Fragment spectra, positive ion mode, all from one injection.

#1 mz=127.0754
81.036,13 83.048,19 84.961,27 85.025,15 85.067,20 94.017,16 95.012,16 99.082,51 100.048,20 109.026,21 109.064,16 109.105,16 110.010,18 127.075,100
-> Likely formula C7H10O2 ([M+H]+, ion C7H11O2+). RT = 0.9 min

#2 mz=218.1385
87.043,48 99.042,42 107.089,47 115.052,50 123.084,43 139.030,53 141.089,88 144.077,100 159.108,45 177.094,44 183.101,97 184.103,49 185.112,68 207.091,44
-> The ion is C10H20NO4+. Much of the strong signal is not assigned to this ion. RT = 2.2 min

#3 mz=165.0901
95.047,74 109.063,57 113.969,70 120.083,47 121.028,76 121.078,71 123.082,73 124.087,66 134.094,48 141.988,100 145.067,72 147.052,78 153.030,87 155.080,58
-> Tentative composition C10H13O2+. The call may need more than this one scan. Much of the strong signal is not assigned to this ion. RT = 1.4 min

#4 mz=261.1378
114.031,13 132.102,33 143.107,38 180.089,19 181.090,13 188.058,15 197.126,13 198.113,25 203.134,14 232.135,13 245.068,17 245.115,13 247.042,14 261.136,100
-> Low-mass fragments fit 143.107 C8H15O2+. RT = 1.7 min

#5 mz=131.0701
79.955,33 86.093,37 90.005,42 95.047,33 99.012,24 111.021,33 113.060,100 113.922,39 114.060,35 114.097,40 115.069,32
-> Likely formula C6H10O3 ([M+H]+, ion C6H11O3+). RT = 1.1 min

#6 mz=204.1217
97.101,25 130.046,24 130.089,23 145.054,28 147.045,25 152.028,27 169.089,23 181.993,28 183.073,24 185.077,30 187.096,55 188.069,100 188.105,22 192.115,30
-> Tentative composition C9H18NO4+. The call may need more than this one scan. Much of the strong signal is not assigned to this ion. RT = 1.1 min

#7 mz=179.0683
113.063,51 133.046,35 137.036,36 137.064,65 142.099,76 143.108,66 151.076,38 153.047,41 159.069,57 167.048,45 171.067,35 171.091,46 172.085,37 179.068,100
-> Unknown. RT = 1.3 min

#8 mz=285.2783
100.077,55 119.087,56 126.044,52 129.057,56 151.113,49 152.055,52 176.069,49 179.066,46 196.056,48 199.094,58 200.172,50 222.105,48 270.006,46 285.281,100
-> Tentative composition C18H37O2+. A better scan would help confirm this. Much of the strong signal is not assigned to this ion. RT = 1.2 min

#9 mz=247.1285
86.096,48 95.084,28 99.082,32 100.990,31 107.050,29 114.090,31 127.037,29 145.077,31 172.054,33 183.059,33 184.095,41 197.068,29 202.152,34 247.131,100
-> Tentative composition C10H19N2O5+. The call may need more than this one scan. Much of the strong signal is not assigned to this ion. RT = 0.9 min

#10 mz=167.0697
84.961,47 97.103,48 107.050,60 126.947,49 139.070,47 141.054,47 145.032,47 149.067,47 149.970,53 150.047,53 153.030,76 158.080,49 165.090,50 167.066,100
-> Unknown. RT = 1.6 min

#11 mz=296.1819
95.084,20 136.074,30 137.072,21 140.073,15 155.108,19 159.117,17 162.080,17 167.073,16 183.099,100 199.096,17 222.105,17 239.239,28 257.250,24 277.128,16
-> Unknown. RT = 1.8 min

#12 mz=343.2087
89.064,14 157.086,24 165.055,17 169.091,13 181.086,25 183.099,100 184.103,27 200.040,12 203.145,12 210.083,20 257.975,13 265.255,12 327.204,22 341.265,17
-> Unassigned. RT = 1.1 min

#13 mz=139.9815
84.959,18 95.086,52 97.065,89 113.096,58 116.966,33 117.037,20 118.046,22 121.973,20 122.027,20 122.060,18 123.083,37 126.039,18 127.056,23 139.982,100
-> No confident match or formula. RT = 2.1 min

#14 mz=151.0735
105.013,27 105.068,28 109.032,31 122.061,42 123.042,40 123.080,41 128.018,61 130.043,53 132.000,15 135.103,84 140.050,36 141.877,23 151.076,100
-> Precursor loses C2H4 to 123.042, CH2O2 to 105.068. RT = 2.3 min

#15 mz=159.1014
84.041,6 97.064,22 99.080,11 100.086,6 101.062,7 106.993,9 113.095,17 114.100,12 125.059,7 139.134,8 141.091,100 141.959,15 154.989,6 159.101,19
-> Likely formula C8H14O3 ([M+H]+, ion C8H15O3+). RT = 2.1 min.
Peak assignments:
159.101 C8H15O3+ precursor
141.091 C8H13O2+ (H2O lost)
125.059 C7H9O2+ (CH6O lost)
113.095 C7H13O+ (CH2O2 lost)
99.080 C6H11O+ (C2H4O2 lost)
97.064 C6H9O+ (C2H6O2 lost)

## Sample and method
Organism or sample type: Homo sapiens
MS platform: maXis
This injection: material: house floor surface swab
Dataset: Amazon urbanization skin and environmental samples
